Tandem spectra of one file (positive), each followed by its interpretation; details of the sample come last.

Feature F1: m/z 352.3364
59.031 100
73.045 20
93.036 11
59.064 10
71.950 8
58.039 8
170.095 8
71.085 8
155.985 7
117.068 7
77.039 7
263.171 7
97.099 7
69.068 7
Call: Low-mass fragments fit 71.085 C5H11+, 69.068 C5H9+. No confident formula. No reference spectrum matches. Observed at 1368 s.

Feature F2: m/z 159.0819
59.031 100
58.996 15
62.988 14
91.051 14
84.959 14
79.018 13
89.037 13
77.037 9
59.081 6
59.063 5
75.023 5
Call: Low-mass fragments fit 79.018 C5H3O+. No confident formula. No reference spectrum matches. Observed at 1351 s.

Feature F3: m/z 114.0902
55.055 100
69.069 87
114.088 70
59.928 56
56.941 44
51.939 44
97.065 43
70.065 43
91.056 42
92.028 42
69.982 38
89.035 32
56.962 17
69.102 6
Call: Mass differences fit CH3NO to 69.069. Low-mass fragments fit 70.065 C4H8N+, 69.069 C5H9+, 55.055 C4H7+. Commonly read as 70.065 (proline immonium), though other structures fit. No confident formula. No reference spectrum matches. Observed at 1377 s.

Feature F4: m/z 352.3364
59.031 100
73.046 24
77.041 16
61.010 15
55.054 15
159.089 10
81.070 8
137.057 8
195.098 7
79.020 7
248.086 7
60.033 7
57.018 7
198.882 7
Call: Low-mass fragments fit 81.070 C6H9+, 55.054 C4H7+. No confident formula. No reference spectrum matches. Observed at 1363 s.

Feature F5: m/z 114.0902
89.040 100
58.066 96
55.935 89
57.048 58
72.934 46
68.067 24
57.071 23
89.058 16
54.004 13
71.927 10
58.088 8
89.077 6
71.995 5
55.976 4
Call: Ion formula probably C6H12NO+. Some main peaks are unassigned, so the spectrum may be mixed. Observed at 1373 s.

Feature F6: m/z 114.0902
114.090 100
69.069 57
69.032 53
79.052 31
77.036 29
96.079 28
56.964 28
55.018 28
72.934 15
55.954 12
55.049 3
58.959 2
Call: C6H12NO+; most likely C6H11NO as [M+H]+. No structure assigned. Estimated probability 0.83. Observed at 1361 s.
Assigned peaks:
  114.090 C6H12NO+ precursor
  96.079 C6H10N+ (H2O lost)
  69.069 C5H9+ (CH3NO lost)
  69.032 C4H5O+ (C2H7N lost)
  55.018 C3H3O+ (C3H9N lost)
Candidates, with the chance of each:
  Caprolactam, OC1=NCCCCC1 as [M+H]+: 0.17
  Leucine, CC(C)CC(N)C(=O)O as [M+H-H2O]+: 0.06
  Cyclohexanone oxime, ON=C1CCCCC1 as [M+H]+: 0.05
  something else: 0.72

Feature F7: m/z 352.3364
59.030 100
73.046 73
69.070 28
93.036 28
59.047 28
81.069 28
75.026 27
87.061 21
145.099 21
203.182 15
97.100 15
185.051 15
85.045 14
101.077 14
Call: Low-mass fragments fit 97.100 C7H13+, 81.069 C6H9+. No confident formula. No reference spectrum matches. Observed at 1363 s.

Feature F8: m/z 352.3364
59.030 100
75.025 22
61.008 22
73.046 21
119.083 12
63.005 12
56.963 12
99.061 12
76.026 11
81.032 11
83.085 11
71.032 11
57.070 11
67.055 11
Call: Low-mass fragments fit 83.085 C6H11+, 57.070 C4H9+. No confident formula. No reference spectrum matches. Observed at 1372 s.

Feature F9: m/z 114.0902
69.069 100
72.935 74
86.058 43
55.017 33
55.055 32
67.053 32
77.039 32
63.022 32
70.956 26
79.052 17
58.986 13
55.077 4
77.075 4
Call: The ion is C6H12NO+. Some main peaks are unassigned, so the spectrum may be mixed. Observed at 1382 s.

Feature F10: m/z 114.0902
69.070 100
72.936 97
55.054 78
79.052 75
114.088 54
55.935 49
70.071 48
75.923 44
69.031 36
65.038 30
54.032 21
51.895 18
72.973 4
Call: Mass differences fit CH3NO to 69.070. Low-mass fragments fit 69.070 C5H9+, 55.054 C4H7+. No confident formula. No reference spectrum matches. Observed at 1353 s.

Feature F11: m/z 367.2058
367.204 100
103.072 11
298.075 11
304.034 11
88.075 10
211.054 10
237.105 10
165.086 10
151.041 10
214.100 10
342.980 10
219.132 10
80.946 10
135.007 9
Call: Ion formula probably C18H32NaO6+. The call may need more than this one scan. Observed at 1378 s.

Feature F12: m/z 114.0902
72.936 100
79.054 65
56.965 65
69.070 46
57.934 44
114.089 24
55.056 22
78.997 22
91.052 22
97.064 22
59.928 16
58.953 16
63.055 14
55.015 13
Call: The ion is C6H12NO+. This scan alone may not settle the call. Some main peaks are unassigned, so the spectrum may be mixed. Observed at 1373 s.

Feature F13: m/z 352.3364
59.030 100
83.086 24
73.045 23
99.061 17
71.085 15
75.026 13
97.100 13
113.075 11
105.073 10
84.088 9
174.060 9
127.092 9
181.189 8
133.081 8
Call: Low-mass fragments fit 97.100 C7H13+, 71.085 C5H11+. No confident formula. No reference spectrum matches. Observed at 1372 s.

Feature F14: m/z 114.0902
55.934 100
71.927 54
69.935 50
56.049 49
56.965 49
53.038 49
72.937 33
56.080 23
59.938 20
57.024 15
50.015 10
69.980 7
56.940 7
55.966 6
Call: C6H12NO+; most likely C6H11NO as [M+H]+. No structure assigned. Some main peaks are unassigned, so the spectrum may be mixed. Observed at 1362 s.

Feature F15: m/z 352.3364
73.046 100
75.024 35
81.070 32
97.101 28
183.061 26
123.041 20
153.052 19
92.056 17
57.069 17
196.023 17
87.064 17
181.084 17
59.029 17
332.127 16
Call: Low-mass fragments fit 97.101 C7H13+, 81.070 C6H9+, 57.069 C4H9+. No confident formula. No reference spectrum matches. Observed at 1342 s.

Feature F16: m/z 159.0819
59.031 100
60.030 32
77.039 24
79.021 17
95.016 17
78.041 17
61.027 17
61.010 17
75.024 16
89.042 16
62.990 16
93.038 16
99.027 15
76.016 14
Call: Low-mass fragments fit 77.039 C6H5+. No confident formula. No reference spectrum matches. Observed at 1371 s.

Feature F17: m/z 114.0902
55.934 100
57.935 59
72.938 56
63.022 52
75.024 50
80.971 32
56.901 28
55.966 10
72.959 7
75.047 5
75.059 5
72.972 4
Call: Ion formula probably C6H12NO+. Some main peaks are unassigned, so the spectrum may be mixed. Observed at 1357 s.

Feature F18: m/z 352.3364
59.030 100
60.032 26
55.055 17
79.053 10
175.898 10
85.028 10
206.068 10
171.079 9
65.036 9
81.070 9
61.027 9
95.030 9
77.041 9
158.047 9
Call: Low-mass fragments fit 85.028 C4H5O2+, 81.070 C6H9+, 79.053 C6H7+, 61.027 C2H5O2+, 55.055 C4H7+. No confident formula. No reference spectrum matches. Observed at 1342 s.

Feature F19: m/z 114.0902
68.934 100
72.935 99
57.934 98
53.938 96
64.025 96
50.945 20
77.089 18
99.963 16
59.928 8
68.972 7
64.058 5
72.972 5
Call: Ion formula probably C6H12NO+. This scan alone may not settle the call. Some main peaks are unassigned, so the spectrum may be mixed. Observed at 1377 s.

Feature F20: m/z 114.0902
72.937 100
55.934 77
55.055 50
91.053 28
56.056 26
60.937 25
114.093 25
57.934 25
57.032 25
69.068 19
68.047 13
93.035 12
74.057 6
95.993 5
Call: Ion formula probably C6H12NO+. Some main peaks are unassigned, so the spectrum may be mixed. Observed at 1356 s.

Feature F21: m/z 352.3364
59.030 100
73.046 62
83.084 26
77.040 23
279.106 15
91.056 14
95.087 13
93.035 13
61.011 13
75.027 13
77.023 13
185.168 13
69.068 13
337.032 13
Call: Low-mass fragments fit 83.084 C6H11+, 77.023 C2H5O3+, 69.068 C5H9+. No confident formula. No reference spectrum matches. Observed at 1338 s.

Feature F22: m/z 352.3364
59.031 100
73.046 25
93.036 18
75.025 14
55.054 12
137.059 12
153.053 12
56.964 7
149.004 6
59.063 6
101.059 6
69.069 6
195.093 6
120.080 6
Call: Low-mass fragments fit 120.080 C8H10N+, 69.069 C5H9+, 55.054 C4H7+. No confident formula. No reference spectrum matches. Observed at 1338 s.

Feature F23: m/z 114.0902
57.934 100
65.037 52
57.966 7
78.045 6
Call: Ion formula probably C6H12NO+. Some main peaks are unassigned, so the spectrum may be mixed. Observed at 1367 s.

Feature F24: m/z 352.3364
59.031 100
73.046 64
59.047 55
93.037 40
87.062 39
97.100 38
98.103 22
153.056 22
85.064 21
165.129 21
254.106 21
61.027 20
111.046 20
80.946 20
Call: Low-mass fragments fit 97.100 C7H13+, 61.027 C2H5O2+. No confident formula. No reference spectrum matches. Observed at 1368 s.

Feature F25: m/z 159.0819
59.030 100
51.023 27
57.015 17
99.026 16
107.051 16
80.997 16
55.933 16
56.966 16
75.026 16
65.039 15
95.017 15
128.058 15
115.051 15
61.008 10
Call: Low-mass fragments fit 65.039 C5H5+, 51.023 C4H3+. No confident formula. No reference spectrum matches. Observed at 1356 s.

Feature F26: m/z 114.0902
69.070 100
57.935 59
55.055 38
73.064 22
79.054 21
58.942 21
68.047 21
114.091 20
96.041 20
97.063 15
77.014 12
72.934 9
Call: The ion is C6H12NO+. Observed at 1366 s.

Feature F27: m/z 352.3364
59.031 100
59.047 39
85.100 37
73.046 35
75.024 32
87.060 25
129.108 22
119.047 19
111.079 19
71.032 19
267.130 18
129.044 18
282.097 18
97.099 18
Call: Low-mass fragments fit 85.100 C6H13+. No confident formula. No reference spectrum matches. Observed at 1358 s.

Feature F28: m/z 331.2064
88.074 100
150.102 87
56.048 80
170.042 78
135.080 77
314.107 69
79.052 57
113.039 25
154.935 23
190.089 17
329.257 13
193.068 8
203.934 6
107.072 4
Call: Low-mass fragments fit 135.080 C9H11O+, 88.074 C4H10NO+, 56.048 C3H6N+. No confident formula. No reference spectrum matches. Observed at 1352 s.

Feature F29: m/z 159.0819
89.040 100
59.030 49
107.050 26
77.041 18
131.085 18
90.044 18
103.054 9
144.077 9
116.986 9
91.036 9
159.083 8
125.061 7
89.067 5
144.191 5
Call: Low-mass fragments fit 131.085 C10H11+, 103.054 C8H7+. No confident formula. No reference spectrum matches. Observed at 1381 s.

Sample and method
Sample origin: Brachypodium distachyon
MS platform: 6520 Quadrupole Time-of-Flight LC/MS
This injection: material: plant growth solution; strain: Bd21 and SBW25
Project: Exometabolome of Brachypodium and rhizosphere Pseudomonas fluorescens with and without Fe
